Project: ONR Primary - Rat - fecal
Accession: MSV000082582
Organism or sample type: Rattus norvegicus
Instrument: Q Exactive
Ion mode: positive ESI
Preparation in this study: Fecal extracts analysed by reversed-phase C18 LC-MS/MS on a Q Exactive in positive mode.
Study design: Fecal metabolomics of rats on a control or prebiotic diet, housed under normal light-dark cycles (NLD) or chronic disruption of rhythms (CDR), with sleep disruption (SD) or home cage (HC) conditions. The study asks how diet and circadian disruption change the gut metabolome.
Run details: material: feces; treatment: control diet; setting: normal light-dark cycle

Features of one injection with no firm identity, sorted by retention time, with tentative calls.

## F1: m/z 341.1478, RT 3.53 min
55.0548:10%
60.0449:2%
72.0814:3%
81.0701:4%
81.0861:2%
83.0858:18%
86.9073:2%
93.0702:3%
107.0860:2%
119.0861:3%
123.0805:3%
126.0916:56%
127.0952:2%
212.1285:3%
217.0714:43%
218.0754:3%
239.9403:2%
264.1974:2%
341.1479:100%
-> Best ion formula, uncertain: C17H22N2NaO4+. A better scan would help confirm this.
Fragment ions: 55.0548 C4H7+; 60.0449 C2H6NO+; 72.0814 C4H10N+; 81.0701 C6H9+; 83.0858 C6H11+; 93.0702 C7H9+; 119.0861 C9H11+; 123.0805 C8H11O+; 126.0916 C7H12NO+; 212.1285 C11H18NO3+ (loss of C6H4NNaO); 217.0714 C10H12NNaO3+•; 341.1479 C17H22N2NaO4+ (precursor)

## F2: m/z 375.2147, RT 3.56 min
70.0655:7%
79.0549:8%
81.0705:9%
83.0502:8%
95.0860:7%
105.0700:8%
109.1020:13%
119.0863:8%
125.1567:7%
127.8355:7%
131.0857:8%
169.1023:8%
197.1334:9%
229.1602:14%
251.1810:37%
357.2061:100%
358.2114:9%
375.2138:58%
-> Likely formula C20H32O5 ([M+Na]+, ion C20H32NaO5+).

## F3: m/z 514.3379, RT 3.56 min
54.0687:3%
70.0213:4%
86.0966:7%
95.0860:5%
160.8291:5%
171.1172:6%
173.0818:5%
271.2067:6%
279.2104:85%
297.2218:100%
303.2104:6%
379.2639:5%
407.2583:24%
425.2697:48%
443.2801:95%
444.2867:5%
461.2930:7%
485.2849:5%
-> Likely formula C27H44O8 ([M+NH4]+, ion C27H48NO8+).
Fragment ions: 95.0860 C7H11+; 171.1172 C13H15+; 173.0818 C8H13O4+; 271.2067 C19H27O+; 279.2104 C21H27+; 379.2639 C26H35O2+ (loss of CH13NO6); 425.2697 C27H37O4+ (loss of H11NO4); 443.2801 C27H39O5+ (loss of H9NO3)

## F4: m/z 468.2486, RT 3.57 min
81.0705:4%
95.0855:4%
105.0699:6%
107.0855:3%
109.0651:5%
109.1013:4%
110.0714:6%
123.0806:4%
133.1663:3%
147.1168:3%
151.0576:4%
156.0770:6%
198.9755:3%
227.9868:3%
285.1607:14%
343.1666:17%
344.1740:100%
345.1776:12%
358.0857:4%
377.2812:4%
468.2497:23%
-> Best ion formula, uncertain: C26H34N3O5+. Possibly formed in the source.
Fragment ions: 81.0705 C6H9+; 95.0855 C7H11+; 105.0699 C8H9+; 109.0651 C7H9O+; 110.0714 C5H8N3+; 123.0806 C8H11O+; 156.0770 C6H10N3O2+; 285.1607 C17H21N2O2+ (loss of C9H13NO3); 343.1666 C19H23N2O4+ (loss of C7H11NO); 344.1740 C19H24N2O4+•; 468.2497 C26H34N3O5+ (precursor)

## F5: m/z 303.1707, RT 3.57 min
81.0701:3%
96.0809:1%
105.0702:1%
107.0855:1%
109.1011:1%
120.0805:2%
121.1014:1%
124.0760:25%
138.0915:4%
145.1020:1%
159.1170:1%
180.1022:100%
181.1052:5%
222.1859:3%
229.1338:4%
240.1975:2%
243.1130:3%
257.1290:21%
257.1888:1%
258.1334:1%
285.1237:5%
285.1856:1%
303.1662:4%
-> Best ion formula, uncertain: C17H23N2O3+.
Fragment ions: 124.0760 C7H10NO+ (loss of C10H13NO2); 138.0915 C8H12NO+ (loss of C9H11NO2); 180.1022 C10H14NO2+ (loss of C7H9NO); 229.1338 C14H17N2O+ (loss of C3H6O2); 257.1290 C15H17N2O2+ (loss of C2H6O)

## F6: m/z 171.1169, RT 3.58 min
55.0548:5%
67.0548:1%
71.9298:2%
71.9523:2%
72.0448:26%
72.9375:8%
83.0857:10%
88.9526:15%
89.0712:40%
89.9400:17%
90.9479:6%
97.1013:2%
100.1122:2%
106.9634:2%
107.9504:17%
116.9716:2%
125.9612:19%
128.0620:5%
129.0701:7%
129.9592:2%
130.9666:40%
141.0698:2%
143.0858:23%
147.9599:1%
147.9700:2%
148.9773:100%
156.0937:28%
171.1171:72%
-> Ion formula C13H15+; adduct and structure open. Possibly formed in the source. Some main peaks are unassigned, so the spectrum may be mixed.

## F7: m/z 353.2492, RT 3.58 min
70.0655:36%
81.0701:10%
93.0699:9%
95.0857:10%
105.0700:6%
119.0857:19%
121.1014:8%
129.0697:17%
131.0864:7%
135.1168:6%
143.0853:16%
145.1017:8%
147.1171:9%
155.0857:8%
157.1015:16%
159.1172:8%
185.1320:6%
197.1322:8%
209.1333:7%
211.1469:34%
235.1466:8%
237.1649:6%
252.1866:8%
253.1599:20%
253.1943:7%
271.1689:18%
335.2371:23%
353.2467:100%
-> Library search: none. No formula scored well. Low-mass fragments fit 159.1172 C12H15+, 157.1015 C12H13+, 155.0857 C12H11+, 147.1171 C11H15+, 145.1017 C11H13+, 143.0853 C11H11+, 135.1168 C10H15+, 129.0697 C10H9+, 121.1014 C9H13+, 119.0857 C9H11+, 105.0700 C8H9+, 95.0857 C7H11+, 93.0699 C7H9+, 81.0701 C6H9+, 70.0655 C4H8N+. Possible markers: 70.0655 (proline immonium).

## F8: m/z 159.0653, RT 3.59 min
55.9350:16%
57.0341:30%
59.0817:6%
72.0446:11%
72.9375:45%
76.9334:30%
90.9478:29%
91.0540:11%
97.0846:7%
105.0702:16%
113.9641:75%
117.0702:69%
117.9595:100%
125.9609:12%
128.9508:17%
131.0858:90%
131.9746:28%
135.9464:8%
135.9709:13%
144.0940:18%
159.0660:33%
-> Best ion formula, uncertain: C7H11O4+. A better scan would help confirm this.

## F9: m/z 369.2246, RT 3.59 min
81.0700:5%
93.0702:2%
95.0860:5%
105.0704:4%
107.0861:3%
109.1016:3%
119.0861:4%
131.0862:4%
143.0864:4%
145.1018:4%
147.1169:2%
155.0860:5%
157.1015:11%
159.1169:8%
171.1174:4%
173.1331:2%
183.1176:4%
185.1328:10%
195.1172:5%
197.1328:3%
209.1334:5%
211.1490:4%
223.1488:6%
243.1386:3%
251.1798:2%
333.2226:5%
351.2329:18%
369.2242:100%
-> Best ion formula, uncertain: C18H34NaO6+. The call may need more than this one scan.
Chance of each structure for C18H34O6 [M+Na]+: Phloionic acid, O=C(O)CCCCCCCC(O)C(O)CCCCCCCC(=O)O: 0.13; none of these: 0.87
Fragment ions: 81.0700 C6H9+; 93.0702 C7H9+; 95.0860 C7H11+; 105.0704 C8H9+; 107.0861 C8H11+; 109.1016 C8H13+; 119.0861 C9H11+; 131.0862 C10H11+; 143.0864 C11H11+; 145.1018 C11H13+; 147.1169 C11H15+; 155.0860 C12H11+; 157.1015 C12H13+; 159.1169 C12H15+; 171.1174 C13H15+ (loss of C5H19NaO6); 173.1331 C13H17+ (loss of C5H17NaO6); 183.1176 C14H15+ (loss of C4H19NaO6); 185.1328 C14H17+ (loss of C4H17NaO6); 195.1172 C15H15+ (loss of C3H19NaO6); 197.1328 C15H17+ (loss of C3H17NaO6); 211.1490 C16H19+ (loss of C2H15NaO6); 369.2242 C18H34NaO6+ (precursor)

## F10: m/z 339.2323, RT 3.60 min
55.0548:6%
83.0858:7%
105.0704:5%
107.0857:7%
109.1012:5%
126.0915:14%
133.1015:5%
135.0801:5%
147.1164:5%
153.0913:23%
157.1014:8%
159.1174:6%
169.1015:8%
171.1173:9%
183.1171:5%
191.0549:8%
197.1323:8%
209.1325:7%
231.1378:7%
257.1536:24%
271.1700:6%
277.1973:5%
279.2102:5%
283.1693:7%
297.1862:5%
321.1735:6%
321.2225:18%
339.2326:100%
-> Best ion formula, uncertain: C23H31O2+. A better scan would help confirm this.
Fragment ions: 55.0548 C4H7+; 83.0858 C6H11+; 105.0704 C8H9+; 107.0857 C8H11+; 109.1012 C8H13+; 133.1015 C10H13+; 135.0801 C9H11O+; 147.1164 C11H15+ (loss of C12H16O2); 153.0913 C9H13O2+ (loss of C14H18); 157.1014 C12H13+ (loss of C11H18O2); 159.1174 C12H15+ (loss of C11H16O2); 169.1015 C13H13+ (loss of C10H18O2); 171.1173 C13H15+ (loss of C10H16O2); 183.1171 C14H15+ (loss of C9H16O2); 197.1323 C15H17+ (loss of C8H14O2); 209.1325 C16H17+ (loss of C7H14O2); 231.1378 C15H19O2+ (loss of C8H12); 257.1536 C17H21O2+ (loss of C6H10); 271.1700 C18H23O2+ (loss of C5H8); 279.2102 C21H27+ (loss of C2H4O2); 283.1693 C19H23O2+ (loss of C4H8); 297.1862 C20H25O2+ (loss of C3H6); 321.2225 C23H29O+ (loss of H2O); 339.2326 C23H31O2+ (precursor)

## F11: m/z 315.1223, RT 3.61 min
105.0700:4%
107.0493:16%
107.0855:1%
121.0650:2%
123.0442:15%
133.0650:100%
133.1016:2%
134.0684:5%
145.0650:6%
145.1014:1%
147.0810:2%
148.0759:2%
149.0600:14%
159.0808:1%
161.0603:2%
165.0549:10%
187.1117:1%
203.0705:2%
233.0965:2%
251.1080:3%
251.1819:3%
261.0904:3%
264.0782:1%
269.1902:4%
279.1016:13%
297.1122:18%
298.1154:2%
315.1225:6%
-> [M+H]+ of C18H18O5; a weak lead is 6-Hydroxyenterolactone, O=C1OCC(Cc2cccc(O)c2)C1Cc1cc(O)ccc1O or something close to it. Class: Furanoid lignans.
Chance of each structure for C18H18O5 [M+H]+: 5-Hydroxyenterolactone, O=C1OCC(Cc2cccc(O)c2)C1Cc1cc(O)cc(O)c1: 0.26; 4'-Hydroxyenterolactone, O=C1OCC(Cc2ccc(O)c(O)c2)C1Cc1cccc(O)c1: 0.10; 4-Hydroxyenterolactone, O=C1OCC(Cc2cccc(O)c2)C1Cc1ccc(O)c(O)c1: 0.08; 6'-Hydroxyenterolactone, O=C1OCC(Cc2cc(O)ccc2O)C1Cc1cccc(O)c1: 0.04; 6-Hydroxyenterolactone, O=C1OCC(Cc2cccc(O)c2)C1Cc1cc(O)ccc1O: 0.04; none of these: 0.48
Fragment ions: 105.0700 C8H9+; 107.0493 C7H7O+; 123.0442 C7H7O2+ (loss of C11H12O3); 133.0650 C9H9O+ (loss of C9H10O4); 145.0650 C10H9O+ (loss of C8H10O4); 149.0600 C9H9O2+ (loss of C9H10O3); 165.0549 C9H9O3+ (loss of C9H10O2); 279.1016 C18H15O3+ (loss of 2 H2O); 297.1122 C18H17O4+ (loss of H2O); 315.1225 C18H19O5+ (precursor)

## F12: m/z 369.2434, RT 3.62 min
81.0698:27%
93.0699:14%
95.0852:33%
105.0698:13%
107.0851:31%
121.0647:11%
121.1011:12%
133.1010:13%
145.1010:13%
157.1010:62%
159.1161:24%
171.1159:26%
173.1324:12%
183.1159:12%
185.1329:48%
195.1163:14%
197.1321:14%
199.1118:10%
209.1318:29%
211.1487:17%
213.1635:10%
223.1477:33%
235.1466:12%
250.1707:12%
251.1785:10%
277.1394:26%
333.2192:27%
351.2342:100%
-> Ion formula C24H33O3+; adduct and structure open. Class: Steroids and steroid derivatives.
Fragment ions: 81.0698 C6H9+; 93.0699 C7H9+; 95.0852 C7H11+; 105.0698 C8H9+; 107.0851 C8H11+; 121.0647 C8H9O+; 121.1011 C9H13+; 133.1010 C10H13+; 145.1010 C11H13+; 157.1010 C12H13+; 159.1161 C12H15+; 173.1324 C13H17+ (loss of C11H16O3); 185.1329 C14H17+ (loss of C10H16O3); 195.1163 C15H15+ (loss of C9H18O3); 197.1321 C15H17+ (loss of C9H16O3); 199.1118 C14H15O+ (loss of C10H18O2); 211.1487 C16H19+ (loss of C8H14O3); 213.1635 C16H21+ (loss of C8H12O3); 223.1477 C17H19+ (loss of C7H14O3)

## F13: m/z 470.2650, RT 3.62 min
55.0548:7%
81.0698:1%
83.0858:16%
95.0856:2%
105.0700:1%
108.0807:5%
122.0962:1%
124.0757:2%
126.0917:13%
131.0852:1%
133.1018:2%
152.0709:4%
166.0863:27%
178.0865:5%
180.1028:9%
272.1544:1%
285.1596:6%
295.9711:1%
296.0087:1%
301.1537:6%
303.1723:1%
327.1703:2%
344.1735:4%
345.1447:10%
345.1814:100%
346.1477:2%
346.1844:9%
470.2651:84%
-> Best ion formula, uncertain: C26H36N3O5+. Possibly formed in the source.
Fragment ions: 55.0548 C4H7+; 83.0858 C6H11+; 108.0807 C7H10N+; 126.0917 C7H12NO+; 152.0709 C8H10NO2+; 166.0863 C9H12NO2+; 178.0865 C10H12NO2+; 180.1028 C10H14NO2+; 285.1596 C17H21N2O2+ (loss of C9H15NO3); 345.1447 C18H21N2O5+ (loss of C8H15N); 345.1814 C19H25N2O4+ (loss of C7H11NO); 470.2651 C26H36N3O5+ (precursor)

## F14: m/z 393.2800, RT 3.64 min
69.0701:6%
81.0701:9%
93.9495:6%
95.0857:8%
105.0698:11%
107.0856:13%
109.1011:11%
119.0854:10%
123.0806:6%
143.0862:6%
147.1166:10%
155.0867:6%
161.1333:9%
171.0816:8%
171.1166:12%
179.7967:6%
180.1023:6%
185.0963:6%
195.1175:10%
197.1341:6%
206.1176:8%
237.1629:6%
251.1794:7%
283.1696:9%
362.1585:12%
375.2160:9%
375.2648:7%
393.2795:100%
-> Best ion formula, uncertain: C27H37O2+. Possibly formed in the source.
Fragment ions: 69.0701 C5H9+; 81.0701 C6H9+; 95.0857 C7H11+; 105.0698 C8H9+; 107.0856 C8H11+; 109.1011 C8H13+; 119.0854 C9H11+; 123.0806 C8H11O+; 143.0862 C11H11+; 147.1166 C11H15+; 155.0867 C12H11+; 161.1333 C12H17+; 171.0816 C12H11O+; 171.1166 C13H15+; 185.0963 C13H13O+; 195.1175 C15H15+ (loss of C12H22O2); 251.1794 C19H23+ (loss of C8H14O2); 283.1696 C19H23O2+ (loss of C8H14); 393.2795 C27H37O2+ (precursor)

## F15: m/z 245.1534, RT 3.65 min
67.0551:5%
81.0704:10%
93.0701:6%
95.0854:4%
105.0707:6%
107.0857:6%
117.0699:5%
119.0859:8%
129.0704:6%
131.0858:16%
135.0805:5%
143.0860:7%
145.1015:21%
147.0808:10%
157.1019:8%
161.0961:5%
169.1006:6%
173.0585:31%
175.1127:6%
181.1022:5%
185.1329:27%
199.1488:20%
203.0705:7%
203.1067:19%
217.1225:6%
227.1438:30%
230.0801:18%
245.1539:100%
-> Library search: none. No formula scored well. Mass differences fit H2O to 227.1438, C3H6 to 203.1067, CH2O2 to 199.1488, C2H4O2 to 185.1329. Low-mass fragments fit 157.1019 C12H13+, 145.1015 C11H13+, 143.0860 C11H11+, 135.0805 C9H11O+, 131.0858 C10H11+, 129.0704 C10H9+, 119.0859 C9H11+, 117.0699 C9H9+, 107.0857 C8H11+, 105.0707 C8H9+, 95.0854 C7H11+, 93.0701 C7H9+, 81.0704 C6H9+.

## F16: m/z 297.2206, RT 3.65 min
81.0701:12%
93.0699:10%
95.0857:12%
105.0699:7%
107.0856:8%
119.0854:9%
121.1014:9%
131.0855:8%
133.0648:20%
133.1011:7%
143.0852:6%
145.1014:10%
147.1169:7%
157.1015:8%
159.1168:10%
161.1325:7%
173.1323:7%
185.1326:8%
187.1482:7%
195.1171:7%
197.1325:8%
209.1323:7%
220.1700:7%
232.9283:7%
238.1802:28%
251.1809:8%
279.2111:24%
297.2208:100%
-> Best ion formula, uncertain: C21H29O+. A better scan would help confirm this.
Fragment ions: 81.0701 C6H9+; 93.0699 C7H9+; 95.0857 C7H11+; 105.0699 C8H9+ (loss of C13H20O); 107.0856 C8H11+ (loss of C13H18O); 119.0854 C9H11+ (loss of C12H18O); 121.1014 C9H13+ (loss of C12H16O); 131.0855 C10H11+ (loss of C11H18O); 133.0648 C9H9O+ (loss of C12H20); 133.1011 C10H13+ (loss of C11H16O); 143.0852 C11H11+ (loss of C10H18O); 145.1014 C11H13+ (loss of C10H16O); 147.1169 C11H15+ (loss of C10H14O); 157.1015 C12H13+ (loss of C9H16O); 159.1168 C12H15+ (loss of C9H14O); 161.1325 C12H17+ (loss of C9H12O); 173.1323 C13H17+ (loss of C8H12O); 185.1326 C14H17+ (loss of C7H12O); 187.1482 C14H19+ (loss of C7H10O); 195.1171 C15H15+ (loss of C6H14O); 197.1325 C15H17+ (loss of C6H12O); 209.1323 C16H17+ (loss of C5H12O); 279.2111 C21H27+ (loss of H2O); 297.2208 C21H29O+ (precursor)

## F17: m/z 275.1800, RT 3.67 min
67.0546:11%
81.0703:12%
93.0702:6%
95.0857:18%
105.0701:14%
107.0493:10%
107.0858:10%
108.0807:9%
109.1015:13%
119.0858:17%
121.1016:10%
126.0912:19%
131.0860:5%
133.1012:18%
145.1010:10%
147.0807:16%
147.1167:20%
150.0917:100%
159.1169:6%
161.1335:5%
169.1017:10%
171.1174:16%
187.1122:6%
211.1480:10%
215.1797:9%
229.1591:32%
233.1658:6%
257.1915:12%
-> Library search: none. No formula scored well. Low-mass fragments fit 171.1174 C13H15+, 169.1017 C13H13+, 145.1010 C11H13+, 131.0860 C10H11+, 119.0858 C9H11+, 109.1015 C8H13+, 105.0701 C8H9+, 95.0857 C7H11+, 93.0702 C7H9+, 81.0703 C6H9+, 67.0546 C5H7+.

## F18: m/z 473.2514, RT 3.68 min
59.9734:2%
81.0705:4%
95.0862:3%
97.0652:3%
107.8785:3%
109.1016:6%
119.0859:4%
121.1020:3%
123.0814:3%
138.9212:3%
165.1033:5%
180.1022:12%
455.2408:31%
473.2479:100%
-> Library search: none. No formula scored well. Mass differences fit H2O to 455.2408. Low-mass fragments fit 121.1020 C9H13+, 119.0859 C9H11+, 109.1016 C8H13+, 97.0652 C6H9O+, 95.0862 C7H11+, 81.0705 C6H9+.

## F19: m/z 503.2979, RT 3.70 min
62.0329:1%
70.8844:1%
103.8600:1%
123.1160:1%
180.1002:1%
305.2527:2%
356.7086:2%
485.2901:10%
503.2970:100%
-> Likely formula C27H44O7 ([M+Na]+, ion C27H44NaO7+). Class: Steroids and steroid derivatives.
Chance of each structure for C27H44O7 [M+Na]+: Ecdysterone, CC(C)(O)CCC(O)C(C)(O)C1CCC2(O)C3=CC(=O)C4CC(O)C(O)CC4(C)C3CCC12C: 0.33; Ajugasterone C, CC(C)CCC(O)C(C)(O)C1CCC2(O)C3=CC(=O)C4CC(O)C(O)CC4(C)C3C(O)CC12C: 0.04; 25S-Inokosterone, CC(CO)CCC(O)C(C)(O)C1CCC2(O)C3=CC(=O)C4CC(O)C(O)CC4(C)C3CCC12C: 0.04; none of these: 0.59
Fragment ions: 123.1160 C9H15+; 485.2901 C27H42NaO6+ (loss of H2O); 503.2970 C27H44NaO7+ (precursor)
